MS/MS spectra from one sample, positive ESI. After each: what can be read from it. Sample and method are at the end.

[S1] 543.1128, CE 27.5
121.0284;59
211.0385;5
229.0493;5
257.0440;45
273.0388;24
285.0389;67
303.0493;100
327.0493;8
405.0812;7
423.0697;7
C26H23O13+; most likely C26H22O13 as [M+H]+. No structure assigned.
Peaks:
121.0284 C7H5O2+
211.0385 C13H7O3+
229.0493 C13H9O4+
257.0440 C14H9O5+
273.0388 C14H9O6+
285.0389 C15H9O6+
327.0493 C17H11O7+
405.0812 C19H17O10+
Chance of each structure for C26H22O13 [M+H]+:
muraxanthone, O=C(OC1C(c2c(O)cc3oc4cc(O)c(O)cc4c(=O)c3c2O)OC(CO)C(O)C1O)c1ccc(O)cc1 (0.44)
none of these (0.56)

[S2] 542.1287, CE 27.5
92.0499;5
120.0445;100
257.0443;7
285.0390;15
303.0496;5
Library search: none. Tentative formulas, best first: C26H24NO12+ (score 0.86, explains 87%). Assuming C26H24NO12+: main product ions: 303.0496 C15H11O7+, 285.0390 C15H9O6+, 257.0443 C14H9O5+.

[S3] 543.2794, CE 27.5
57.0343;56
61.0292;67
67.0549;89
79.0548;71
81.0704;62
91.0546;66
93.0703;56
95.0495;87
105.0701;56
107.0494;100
Ion formula probably C27H43O11+.
Peaks:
57.0343 C3H5O+
61.0292 C2H5O2+
67.0549 C5H7+
79.0548 C6H7+
81.0704 C6H9+
91.0546 C7H7+
93.0703 C7H9+
95.0495 C6H7O+
105.0701 C8H9+
107.0494 C7H7O+

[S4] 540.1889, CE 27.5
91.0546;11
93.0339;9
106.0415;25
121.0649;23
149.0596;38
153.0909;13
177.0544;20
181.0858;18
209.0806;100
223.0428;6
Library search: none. Tentative formulas, best first: C25H34NO10S+ (score 0.38, explains 97%); C19H35NNaO15+ (score 0.22, explains 97%). Low-mass fragments fit 121.0649 C8H9O+, 93.0339 C6H5O+, 91.0546 C7H7+.

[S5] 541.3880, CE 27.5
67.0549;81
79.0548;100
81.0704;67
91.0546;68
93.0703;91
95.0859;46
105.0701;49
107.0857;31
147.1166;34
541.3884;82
Ion formula probably C34H53O5+.
Peaks:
67.0549 C5H7+
79.0548 C6H7+
81.0704 C6H9+
91.0546 C7H7+
93.0703 C7H9+
95.0859 C7H11+
105.0701 C8H9+
107.0857 C8H11+
147.1166 C11H15+
541.3884 precursor

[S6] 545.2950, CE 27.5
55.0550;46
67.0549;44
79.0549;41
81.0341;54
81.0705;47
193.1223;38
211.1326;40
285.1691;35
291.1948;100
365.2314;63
The ion is C27H45O11+.
Peaks:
55.0550 C4H7+
67.0549 C5H7+
79.0549 C6H7+
81.0341 C5H5O+
81.0705 C6H9+
193.1223 C12H17O2+
211.1326 C12H19O3+
285.1691 C15H25O5+

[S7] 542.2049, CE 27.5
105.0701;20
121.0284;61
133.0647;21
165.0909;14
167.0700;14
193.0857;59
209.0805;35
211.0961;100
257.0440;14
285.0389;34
Ion formula probably C25H36NO10S+.
Peaks:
105.0701 C8H9+
121.0284 C7H5O2+
133.0647 C9H9O+
165.0909 C10H13O2+
167.0700 C9H11O3+
193.0857 C11H13O3+
209.0805 C11H13O4+
211.0961 C11H15O4+
257.0440 C14H9O5+
285.0389 C15H9O6+

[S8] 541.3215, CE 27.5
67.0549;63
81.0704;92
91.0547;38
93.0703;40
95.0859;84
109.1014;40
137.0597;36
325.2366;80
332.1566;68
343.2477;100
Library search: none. No formula scored well. Low-mass fragments fit 109.1014 C8H13+, 95.0859 C7H11+, 93.0703 C7H9+, 91.0547 C7H7+, 81.0704 C6H9+.

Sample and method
Species named by the depositors: Bombax ceiba
Mass spectrometer: Q Exactive
Project: Reference metabolome of Bombax ceiba, several tissues, redundant spectra removed
